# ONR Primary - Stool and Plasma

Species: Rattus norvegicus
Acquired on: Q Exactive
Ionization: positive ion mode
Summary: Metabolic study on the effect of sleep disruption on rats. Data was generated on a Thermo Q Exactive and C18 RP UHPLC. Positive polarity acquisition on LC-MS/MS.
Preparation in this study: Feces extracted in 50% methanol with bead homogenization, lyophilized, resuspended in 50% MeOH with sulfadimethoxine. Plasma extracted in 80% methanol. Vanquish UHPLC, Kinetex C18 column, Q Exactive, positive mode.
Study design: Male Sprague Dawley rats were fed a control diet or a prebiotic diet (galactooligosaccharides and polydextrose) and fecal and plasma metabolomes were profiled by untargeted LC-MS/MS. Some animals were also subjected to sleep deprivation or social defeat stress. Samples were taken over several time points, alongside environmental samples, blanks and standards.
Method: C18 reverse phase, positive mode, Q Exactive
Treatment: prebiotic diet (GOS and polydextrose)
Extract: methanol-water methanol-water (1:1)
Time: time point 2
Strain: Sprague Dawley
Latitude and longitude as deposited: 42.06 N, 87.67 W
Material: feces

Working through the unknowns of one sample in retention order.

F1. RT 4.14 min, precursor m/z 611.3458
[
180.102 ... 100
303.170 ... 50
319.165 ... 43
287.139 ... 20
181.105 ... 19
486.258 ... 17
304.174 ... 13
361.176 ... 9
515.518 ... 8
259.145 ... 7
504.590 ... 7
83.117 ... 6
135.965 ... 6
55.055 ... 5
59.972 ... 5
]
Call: C33H47N4O7+; most likely C33H46N4O7 as [M+H]+. No structure assigned. This scan alone may not settle the call.
Fragment ions: 55.055: C4H7+; 180.102: C10H14NO2+; 259.145: C15H19N2O2+; 287.139: C16H19N2O3+; 303.170: C17H23N2O3+; 319.165: C17H23N2O4+; 361.176: C19H25N2O5+

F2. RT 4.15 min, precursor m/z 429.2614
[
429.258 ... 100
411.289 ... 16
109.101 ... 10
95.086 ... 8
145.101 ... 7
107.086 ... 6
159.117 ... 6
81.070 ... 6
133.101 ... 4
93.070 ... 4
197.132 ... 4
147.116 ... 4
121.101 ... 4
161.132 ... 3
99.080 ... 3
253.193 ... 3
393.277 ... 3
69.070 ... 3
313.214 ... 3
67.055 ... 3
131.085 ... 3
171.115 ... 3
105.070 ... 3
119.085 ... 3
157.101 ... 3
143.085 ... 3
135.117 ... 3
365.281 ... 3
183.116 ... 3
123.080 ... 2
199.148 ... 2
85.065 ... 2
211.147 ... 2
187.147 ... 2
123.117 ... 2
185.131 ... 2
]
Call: Small ions: 159.117 C12H15+, 145.101 C11H13+, 135.117 C10H15+, 131.085 C10H11+, 123.117 C9H15+, 121.101 C9H13+, 119.085 C9H11+, 109.101 C8H13+, 107.086 C8H11+, 105.070 C8H9+, 99.080 C6H11O+, 95.086 C7H11+, 93.070 C7H9+, 85.065 C5H9O+, 81.070 C6H9+, 69.070 C5H9+, 67.055 C5H7+.

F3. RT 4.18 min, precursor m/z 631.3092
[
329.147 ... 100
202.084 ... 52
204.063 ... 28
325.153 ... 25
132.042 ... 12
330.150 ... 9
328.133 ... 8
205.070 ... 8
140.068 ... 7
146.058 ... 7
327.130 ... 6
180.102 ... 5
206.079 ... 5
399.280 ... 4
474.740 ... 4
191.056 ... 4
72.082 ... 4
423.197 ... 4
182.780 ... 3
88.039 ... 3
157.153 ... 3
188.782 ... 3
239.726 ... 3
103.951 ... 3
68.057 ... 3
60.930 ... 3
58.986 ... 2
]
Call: Best ion formula, uncertain: C33H44N4NaO7+.
Fragment ions: 132.042: C6H7NNaO+; 140.068: C5H11NNaO2+; 146.058: C7H9NNaO+; 180.102: C10H14NO2+; 202.084: C10H13NNaO2+; 204.063: C9H11NNaO3+; 206.079: C9H13NNaO3+; 325.153: C17H22N2NaO3+; 327.130: C13H19N4O6+; 328.133: C22H18NO2+; 399.280: C28H35N2+
Structure candidates for C33H44N4O7 [M+Na]+, most likely first: 0.25 CCC1=C(C)C(Cc2[nH]c(Cc3[nH]c(CC4NC(=O)C(C)=C4CCO)c(C)c3CCC(=O)O)c(CCC(=O)O)c2C)NC1=O; 0.75 none of these

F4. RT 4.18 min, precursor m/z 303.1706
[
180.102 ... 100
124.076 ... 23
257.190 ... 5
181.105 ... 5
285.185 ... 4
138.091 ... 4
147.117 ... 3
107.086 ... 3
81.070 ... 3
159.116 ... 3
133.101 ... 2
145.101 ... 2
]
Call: Best ion formula, uncertain: C17H23N2O3+.
Fragment ions: 124.076: C7H10NO+; 180.102: C10H14NO2+

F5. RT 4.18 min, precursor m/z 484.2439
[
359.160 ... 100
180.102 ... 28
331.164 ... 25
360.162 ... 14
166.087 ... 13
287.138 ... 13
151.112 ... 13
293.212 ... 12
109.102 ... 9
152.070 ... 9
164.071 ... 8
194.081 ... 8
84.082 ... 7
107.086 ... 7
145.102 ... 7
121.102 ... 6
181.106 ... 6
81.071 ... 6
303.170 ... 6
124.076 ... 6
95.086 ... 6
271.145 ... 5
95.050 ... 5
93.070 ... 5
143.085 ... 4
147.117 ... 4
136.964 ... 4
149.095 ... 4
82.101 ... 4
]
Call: C26H34N3O6+; most likely C26H33N3O6 as [M+H]+. No structure assigned. Class: Tetrapyrroles and derivatives.
Fragment ions: 81.071: C6H9+; 84.082: C5H10N+; 93.070: C7H9+; 95.050: C6H7O+; 95.086: C7H11+; 107.086: C8H11+; 109.102: C8H13+; 121.102: C9H13+; 124.076: C7H10NO+; 143.085: C11H11+; 145.102: C11H13+; 147.117: C11H15+; 151.112: C10H15O+; 152.070: C8H10NO2+; 164.071: C9H10NO2+; 166.087: C9H12NO2+; 180.102: C10H14NO2+; 194.081: C10H12NO3+; 271.145: C16H19N2O2+; 287.138: C16H19N2O3+; 293.212: C18H29O3+; 303.170: C17H23N2O3+; 331.164: C18H23N2O4+; 359.160: C19H23N2O5+

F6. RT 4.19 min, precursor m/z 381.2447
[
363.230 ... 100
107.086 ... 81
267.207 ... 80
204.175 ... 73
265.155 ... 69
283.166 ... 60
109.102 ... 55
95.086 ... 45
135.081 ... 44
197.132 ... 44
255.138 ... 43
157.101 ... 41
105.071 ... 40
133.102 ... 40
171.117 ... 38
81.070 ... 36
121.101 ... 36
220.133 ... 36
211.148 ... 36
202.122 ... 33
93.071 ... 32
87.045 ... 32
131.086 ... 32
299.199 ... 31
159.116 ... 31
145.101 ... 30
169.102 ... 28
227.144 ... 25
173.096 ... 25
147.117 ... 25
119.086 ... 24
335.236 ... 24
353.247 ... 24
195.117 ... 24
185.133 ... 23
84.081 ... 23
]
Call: Small ions: 171.117 C13H15+, 169.102 C13H13+, 157.101 C12H13+, 147.117 C11H15+, 145.101 C11H13+, 135.081 C9H11O+, 133.102 C10H13+, 131.086 C10H11+, 121.101 C9H13+, 119.086 C9H11+, 109.102 C8H13+, 107.086 C8H11+, 105.071 C8H9+, 95.086 C7H11+, 93.071 C7H9+, 87.045 C4H7O2+, 84.081 C5H10N+, 81.070 C6H9+.

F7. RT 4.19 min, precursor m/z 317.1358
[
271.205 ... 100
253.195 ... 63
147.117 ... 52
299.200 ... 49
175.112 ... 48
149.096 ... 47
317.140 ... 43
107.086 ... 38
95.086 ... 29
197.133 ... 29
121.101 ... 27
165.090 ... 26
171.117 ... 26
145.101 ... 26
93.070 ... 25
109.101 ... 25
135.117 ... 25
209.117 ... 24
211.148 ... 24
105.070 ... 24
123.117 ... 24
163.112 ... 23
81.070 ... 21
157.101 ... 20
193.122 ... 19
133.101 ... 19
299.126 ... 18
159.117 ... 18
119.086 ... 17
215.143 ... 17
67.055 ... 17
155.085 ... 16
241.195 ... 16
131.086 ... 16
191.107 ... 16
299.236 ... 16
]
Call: C16H22NaO5+; most likely C16H22O5 as [M+Na]+. No structure assigned.
Fragment ions: 67.055: C5H7+; 81.070: C6H9+; 93.070: C7H9+; 95.086: C7H11+; 105.070: C8H9+; 107.086: C8H11+; 109.101: C8H13+; 119.086: C9H11+; 121.101: C9H13+; 123.117: C9H15+; 131.086: C10H11+; 133.101: C10H13+; 135.117: C10H15+; 145.101: C11H13+; 147.117: C11H15+; 149.096: C10H13O+; 155.085: C12H11+; 157.101: C12H13+; 159.117: C12H15+; 163.112: C11H15O+; 165.090: C10H13O2+; 171.117: C13H15+; 175.112: C12H15O+; 191.107: C12H15O2+; 193.122: C12H17O2+; 197.133: C15H17+; 209.117: C12H17O3+; 215.143: C15H19O+; 299.126: C16H20NaO4+

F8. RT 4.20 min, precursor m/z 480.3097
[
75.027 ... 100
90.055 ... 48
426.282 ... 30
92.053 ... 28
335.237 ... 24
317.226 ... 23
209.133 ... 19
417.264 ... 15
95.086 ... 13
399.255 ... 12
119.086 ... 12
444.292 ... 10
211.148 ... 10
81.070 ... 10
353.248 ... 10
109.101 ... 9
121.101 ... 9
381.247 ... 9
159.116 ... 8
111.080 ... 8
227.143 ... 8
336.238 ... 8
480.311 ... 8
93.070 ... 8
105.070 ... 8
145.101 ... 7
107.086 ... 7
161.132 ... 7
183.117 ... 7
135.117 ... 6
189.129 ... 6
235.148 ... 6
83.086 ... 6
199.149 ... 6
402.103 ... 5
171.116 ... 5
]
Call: Small ions: 171.116 C13H15+, 159.116 C12H15+, 145.101 C11H13+, 135.117 C10H15+, 121.101 C9H13+, 119.086 C9H11+, 109.101 C8H13+, 107.086 C8H11+, 105.070 C8H9+, 95.086 C7H11+, 93.070 C7H9+, 90.055 C3H8NO2+, 83.086 C6H11+, 81.070 C6H9+.

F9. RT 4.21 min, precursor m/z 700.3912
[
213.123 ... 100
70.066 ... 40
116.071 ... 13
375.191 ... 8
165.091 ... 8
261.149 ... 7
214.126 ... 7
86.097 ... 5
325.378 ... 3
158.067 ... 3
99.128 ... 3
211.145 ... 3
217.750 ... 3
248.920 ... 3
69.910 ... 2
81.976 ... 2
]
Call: Small ions: 116.071 C5H10NO2+, 70.066 C4H8N+.

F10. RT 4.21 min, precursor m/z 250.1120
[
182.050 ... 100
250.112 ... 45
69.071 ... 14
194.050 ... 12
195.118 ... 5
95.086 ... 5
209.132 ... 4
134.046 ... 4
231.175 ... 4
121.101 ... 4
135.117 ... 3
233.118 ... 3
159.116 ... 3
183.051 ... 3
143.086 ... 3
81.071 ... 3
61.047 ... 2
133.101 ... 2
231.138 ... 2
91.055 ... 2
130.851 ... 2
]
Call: Tentatively N-(3-methylbut-2-enyl)-2-methylsulfanyl-7H-purin-6-amine, CSc1nc(NCC=C(C)C)c2[nH]cnc2n1 (C11H15N5S, [M+H]+).
Fragment ions: 69.071: C5H9+; 95.086: C7H11+; 182.050: C6H8N5S+; 194.050: C7H8N5S+; 250.112: precursor
Structure candidates for C11H15N5S [M+H]+, most likely first: 0.59 N-(3-methylbut-2-enyl)-2-methylsulfanyl-7H-purin-6-amine, CSc1nc(NCC=C(C)C)c2[nH]cnc2n1; 0.41 none of these

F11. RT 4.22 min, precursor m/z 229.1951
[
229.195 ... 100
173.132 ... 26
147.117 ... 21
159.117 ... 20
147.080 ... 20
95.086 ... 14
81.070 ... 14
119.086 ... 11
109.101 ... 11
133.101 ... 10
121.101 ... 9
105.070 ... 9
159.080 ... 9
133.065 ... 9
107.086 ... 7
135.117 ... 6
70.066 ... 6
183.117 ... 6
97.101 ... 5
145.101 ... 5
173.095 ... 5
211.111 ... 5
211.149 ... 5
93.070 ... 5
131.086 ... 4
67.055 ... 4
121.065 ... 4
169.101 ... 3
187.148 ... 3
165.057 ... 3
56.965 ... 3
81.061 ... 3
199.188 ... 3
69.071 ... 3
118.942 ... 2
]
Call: Precursor loses C3H6 to 187.148, C4H8 to 173.132. Small ions: 173.132 C13H17+, 159.117 C12H15+, 147.117 C11H15+, 145.101 C11H13+, 135.117 C10H15+, 133.101 C10H13+, 131.086 C10H11+, 121.101 C9H13+, 119.086 C9H11+, 109.101 C8H13+, 107.086 C8H11+, 105.070 C8H9+, 97.101 C7H13+, 95.086 C7H11+, 93.070 C7H9+, 81.070 C6H9+.

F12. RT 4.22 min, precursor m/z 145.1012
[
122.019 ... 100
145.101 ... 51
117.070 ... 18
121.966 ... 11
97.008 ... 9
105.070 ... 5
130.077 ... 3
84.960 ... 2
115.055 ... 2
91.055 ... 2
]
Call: The ion is C11H13+. Much of the strong signal is not assigned to this ion.

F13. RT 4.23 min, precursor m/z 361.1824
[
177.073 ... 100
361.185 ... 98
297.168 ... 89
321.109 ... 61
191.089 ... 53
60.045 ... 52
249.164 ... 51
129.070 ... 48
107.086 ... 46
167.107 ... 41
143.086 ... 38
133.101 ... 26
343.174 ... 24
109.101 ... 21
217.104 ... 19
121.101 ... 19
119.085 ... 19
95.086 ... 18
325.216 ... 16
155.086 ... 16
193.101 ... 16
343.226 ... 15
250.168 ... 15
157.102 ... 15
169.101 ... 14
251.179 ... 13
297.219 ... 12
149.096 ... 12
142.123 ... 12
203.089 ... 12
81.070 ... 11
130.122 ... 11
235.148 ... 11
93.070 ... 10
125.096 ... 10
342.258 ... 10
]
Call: Precursor loses CH2O2 + H2O to 297.168. Small ions: 169.101 C13H13+, 157.102 C12H13+, 155.086 C12H11+, 149.096 C10H13O+, 143.086 C11H11+, 142.123 C8H16NO+, 133.101 C10H13+, 129.070 C10H9+, 121.101 C9H13+, 119.085 C9H11+, 109.101 C8H13+, 107.086 C8H11+, 95.086 C7H11+, 93.070 C7H9+, 81.070 C6H9+.

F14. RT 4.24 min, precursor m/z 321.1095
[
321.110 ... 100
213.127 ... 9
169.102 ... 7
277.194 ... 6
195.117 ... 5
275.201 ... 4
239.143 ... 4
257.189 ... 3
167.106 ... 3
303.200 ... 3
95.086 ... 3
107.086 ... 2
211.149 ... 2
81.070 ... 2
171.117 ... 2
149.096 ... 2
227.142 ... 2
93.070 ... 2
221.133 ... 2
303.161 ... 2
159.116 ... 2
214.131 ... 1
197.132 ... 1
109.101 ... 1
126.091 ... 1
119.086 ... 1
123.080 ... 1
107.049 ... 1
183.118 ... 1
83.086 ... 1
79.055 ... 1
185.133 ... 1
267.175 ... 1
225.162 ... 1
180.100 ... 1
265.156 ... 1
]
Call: C18H18NaO4+; most likely C18H18O4 as [M+Na]+. No structure assigned. This scan alone may not settle the call.
Fragment ions: 79.055: C6H7+; 81.070: C6H9+; 83.086: C6H11+; 93.070: C7H9+; 95.086: C7H11+; 107.049: C7H7O+; 107.086: C8H11+; 109.101: C8H13+; 119.086: C9H11+; 123.080: C8H11O+; 149.096: C10H13O+; 167.106: C10H15O2+; 169.102: C13H13+; 171.117: C13H15+; 183.118: C14H15+; 185.133: C14H17+; 195.117: C15H15+; 197.132: C15H17+; 213.127: C15H17O+; 321.110: precursor
Structure candidates for C18H18O4 [M+Na]+, most likely first: 0.35 metochalcone, COc1ccc(C=CC(=O)c2ccc(OC)cc2OC)cc1; 0.05 5,7-dimethoxy-8-methyl-2-phenyl-2,3-dihydrochromen-4-one, COc1cc(OC)c2c(c1C)OC(c1ccccc1)CC2=O; 0.60 none of these

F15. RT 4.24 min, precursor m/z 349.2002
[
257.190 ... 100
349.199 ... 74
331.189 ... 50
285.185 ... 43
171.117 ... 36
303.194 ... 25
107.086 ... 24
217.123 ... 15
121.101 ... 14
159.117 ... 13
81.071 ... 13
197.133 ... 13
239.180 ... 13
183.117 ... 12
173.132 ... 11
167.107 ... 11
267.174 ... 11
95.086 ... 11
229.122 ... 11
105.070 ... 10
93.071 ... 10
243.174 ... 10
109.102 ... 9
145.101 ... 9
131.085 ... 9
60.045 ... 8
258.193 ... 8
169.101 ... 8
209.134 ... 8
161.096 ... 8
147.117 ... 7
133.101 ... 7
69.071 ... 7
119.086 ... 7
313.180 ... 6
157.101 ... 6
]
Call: Precursor loses H2O to 331.189, CH2O2 to 303.194, CH2O2 + H2O to 285.185. Small ions: 173.132 C13H17+, 171.117 C13H15+, 159.117 C12H15+, 157.101 C12H13+, 147.117 C11H15+, 145.101 C11H13+, 133.101 C10H13+, 131.085 C10H11+, 121.101 C9H13+, 119.086 C9H11+, 109.102 C8H13+, 107.086 C8H11+, 105.070 C8H9+, 95.086 C7H11+, 93.071 C7H9+, 81.071 C6H9+, 69.071 C5H9+.

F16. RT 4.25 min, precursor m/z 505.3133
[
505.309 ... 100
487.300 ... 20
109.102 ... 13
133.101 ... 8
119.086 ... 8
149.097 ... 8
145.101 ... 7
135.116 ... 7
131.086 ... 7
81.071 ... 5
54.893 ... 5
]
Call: Small ions: 149.097 C10H13O+, 145.101 C11H13+, 135.116 C10H15+, 133.101 C10H13+, 131.086 C10H11+, 119.086 C9H11+, 109.102 C8H13+, 81.071 C6H9+.
